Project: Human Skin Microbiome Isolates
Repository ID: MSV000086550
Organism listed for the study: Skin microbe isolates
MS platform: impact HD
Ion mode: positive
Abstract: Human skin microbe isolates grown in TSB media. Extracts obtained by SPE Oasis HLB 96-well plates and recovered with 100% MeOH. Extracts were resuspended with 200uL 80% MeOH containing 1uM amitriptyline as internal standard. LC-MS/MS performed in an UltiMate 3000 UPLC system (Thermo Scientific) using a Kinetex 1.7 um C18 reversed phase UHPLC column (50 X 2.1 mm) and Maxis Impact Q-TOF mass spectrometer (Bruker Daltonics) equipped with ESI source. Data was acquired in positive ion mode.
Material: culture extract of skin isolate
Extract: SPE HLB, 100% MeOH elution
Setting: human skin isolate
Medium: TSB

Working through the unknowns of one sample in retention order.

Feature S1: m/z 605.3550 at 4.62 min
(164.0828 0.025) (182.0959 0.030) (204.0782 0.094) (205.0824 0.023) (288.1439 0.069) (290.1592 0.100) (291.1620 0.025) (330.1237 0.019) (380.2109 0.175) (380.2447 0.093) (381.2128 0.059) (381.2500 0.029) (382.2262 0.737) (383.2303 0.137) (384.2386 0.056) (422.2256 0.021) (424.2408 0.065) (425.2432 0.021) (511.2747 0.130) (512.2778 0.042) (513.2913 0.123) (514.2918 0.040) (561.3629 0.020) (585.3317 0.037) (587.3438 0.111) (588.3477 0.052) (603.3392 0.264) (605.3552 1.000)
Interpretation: Precursor loses H2O to 587.3438. Candidate ion formulas, none certain: C31H49N4O8+, score 0.32.

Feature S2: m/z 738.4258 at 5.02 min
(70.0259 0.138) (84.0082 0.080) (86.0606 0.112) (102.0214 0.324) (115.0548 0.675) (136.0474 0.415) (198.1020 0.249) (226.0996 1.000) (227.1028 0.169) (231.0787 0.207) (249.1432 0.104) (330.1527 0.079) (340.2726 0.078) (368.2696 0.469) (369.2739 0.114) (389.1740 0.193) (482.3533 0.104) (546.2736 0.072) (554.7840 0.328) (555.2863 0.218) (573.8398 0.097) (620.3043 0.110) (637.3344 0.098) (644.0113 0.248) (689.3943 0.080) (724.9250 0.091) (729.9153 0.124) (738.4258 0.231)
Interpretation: By mass alone: 86.0606 C4H8NO+, 84.0082 C3H2NO2+.

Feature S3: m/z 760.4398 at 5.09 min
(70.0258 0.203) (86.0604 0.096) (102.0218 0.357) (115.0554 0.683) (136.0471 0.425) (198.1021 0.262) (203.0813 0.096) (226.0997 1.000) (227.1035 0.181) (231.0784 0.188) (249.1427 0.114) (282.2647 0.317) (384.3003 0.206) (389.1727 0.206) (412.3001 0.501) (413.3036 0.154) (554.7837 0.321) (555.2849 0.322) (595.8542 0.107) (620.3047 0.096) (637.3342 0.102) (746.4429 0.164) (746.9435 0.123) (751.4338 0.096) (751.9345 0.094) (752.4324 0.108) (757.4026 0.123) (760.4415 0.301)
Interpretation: By mass alone: 86.0604 C4H8NO+.

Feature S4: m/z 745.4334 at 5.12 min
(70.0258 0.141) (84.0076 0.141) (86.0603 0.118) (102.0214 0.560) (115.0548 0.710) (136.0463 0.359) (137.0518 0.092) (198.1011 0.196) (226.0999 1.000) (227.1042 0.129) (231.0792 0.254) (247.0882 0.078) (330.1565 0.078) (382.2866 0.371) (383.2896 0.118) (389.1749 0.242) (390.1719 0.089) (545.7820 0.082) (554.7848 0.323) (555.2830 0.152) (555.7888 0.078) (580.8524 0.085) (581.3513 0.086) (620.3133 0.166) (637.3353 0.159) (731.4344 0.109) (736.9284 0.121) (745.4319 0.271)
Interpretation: By mass alone: 86.0603 C4H8NO+, 84.0076 C3H2NO2+.

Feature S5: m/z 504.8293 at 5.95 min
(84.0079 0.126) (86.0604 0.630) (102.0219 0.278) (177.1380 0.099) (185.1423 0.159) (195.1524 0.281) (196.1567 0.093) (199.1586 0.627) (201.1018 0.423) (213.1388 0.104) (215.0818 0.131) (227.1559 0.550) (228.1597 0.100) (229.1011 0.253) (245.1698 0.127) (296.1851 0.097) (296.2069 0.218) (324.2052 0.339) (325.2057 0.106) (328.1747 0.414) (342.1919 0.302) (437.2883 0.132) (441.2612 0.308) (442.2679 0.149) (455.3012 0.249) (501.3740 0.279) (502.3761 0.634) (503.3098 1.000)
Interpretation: By mass alone: 86.0604 C4H8NO+, 84.0079 C3H2NO2+.

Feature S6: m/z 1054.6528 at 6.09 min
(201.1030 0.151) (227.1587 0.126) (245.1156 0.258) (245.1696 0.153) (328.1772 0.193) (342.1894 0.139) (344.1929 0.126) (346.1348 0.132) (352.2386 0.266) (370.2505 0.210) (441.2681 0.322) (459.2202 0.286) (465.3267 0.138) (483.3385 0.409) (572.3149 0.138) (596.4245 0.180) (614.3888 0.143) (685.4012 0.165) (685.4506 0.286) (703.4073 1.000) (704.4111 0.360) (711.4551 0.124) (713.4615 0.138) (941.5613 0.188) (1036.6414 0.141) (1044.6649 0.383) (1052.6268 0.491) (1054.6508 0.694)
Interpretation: Precursor loses H2O to 1036.6414.
